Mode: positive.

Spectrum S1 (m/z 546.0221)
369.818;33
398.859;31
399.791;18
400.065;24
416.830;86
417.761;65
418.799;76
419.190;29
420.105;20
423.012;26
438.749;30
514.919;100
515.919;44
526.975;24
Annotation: Reads as inorganic or metal-containing ion. Retention time: 123 s.

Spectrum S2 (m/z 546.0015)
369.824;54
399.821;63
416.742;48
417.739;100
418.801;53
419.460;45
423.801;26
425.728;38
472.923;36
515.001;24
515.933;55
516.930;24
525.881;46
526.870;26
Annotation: Reads as inorganic or metal-containing ion. Retention time: 129 s.

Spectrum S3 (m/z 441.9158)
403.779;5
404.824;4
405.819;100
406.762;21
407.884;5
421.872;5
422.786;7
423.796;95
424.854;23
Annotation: Reads as inorganic or metal-containing ion. Retention time: 179 s.

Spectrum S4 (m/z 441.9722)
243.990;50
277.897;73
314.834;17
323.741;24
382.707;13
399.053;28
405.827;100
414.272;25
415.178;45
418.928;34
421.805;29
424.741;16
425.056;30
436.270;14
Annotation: Reads as inorganic or metal-containing ion. Retention time: 185 s.

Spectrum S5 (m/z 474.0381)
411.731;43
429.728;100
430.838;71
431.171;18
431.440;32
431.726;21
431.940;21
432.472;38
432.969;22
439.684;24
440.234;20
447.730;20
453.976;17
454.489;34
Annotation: Reads as inorganic or metal-containing ion. Retention time: 195 s.

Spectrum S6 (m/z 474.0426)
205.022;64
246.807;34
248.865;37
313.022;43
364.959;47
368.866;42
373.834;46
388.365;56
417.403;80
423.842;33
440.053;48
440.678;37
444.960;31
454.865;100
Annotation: Reads as inorganic or metal-containing ion. Retention time: 200 s.

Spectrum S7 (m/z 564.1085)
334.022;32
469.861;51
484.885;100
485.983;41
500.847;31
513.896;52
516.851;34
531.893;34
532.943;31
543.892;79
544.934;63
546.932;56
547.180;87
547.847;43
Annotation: Reads as inorganic or metal-containing ion. Retention time: 236 s.

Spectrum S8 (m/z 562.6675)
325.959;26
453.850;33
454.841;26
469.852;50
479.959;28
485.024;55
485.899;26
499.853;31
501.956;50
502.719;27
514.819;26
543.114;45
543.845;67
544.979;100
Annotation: Reads as inorganic or metal-containing ion. Retention time: 240 s.

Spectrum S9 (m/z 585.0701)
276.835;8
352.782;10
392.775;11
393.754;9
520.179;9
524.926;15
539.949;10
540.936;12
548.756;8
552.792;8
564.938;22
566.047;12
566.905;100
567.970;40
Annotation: Reads as inorganic or metal-containing ion. Retention time: 260 s.

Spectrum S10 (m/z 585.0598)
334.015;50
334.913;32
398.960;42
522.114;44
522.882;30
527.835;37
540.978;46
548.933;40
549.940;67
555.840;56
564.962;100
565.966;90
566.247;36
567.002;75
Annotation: Reads as inorganic or metal-containing ion. Retention time: 268 s.

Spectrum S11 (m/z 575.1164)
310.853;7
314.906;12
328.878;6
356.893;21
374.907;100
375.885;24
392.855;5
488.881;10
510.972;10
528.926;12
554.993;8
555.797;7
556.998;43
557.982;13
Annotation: Reads as inorganic or metal-containing ion. Retention time: 277 s.

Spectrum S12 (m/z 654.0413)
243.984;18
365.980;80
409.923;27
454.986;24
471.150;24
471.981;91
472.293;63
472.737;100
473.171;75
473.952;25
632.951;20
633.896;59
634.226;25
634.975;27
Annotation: Reads as inorganic or metal-containing ion. Retention time: 377 s.

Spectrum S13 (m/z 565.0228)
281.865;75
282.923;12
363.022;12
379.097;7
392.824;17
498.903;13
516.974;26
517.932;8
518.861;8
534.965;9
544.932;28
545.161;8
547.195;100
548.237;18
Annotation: Reads as inorganic or metal-containing ion. Retention time: 412 s.

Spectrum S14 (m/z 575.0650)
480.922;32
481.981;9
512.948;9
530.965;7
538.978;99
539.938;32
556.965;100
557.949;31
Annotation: Reads as inorganic or metal-containing ion. Retention time: 622 s.

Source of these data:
Organism or sample type: Fungi
MS platform: amaZon X
Preparation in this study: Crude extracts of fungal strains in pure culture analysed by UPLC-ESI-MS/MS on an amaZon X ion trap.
Setting: root endosphere isolate
Material: crude extract of pure fungal culture
Method: UPLC-ESI-MS/MS, amaZon X
Title: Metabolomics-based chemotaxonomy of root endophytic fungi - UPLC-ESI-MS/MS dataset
Tags: Endophytes, Fungi
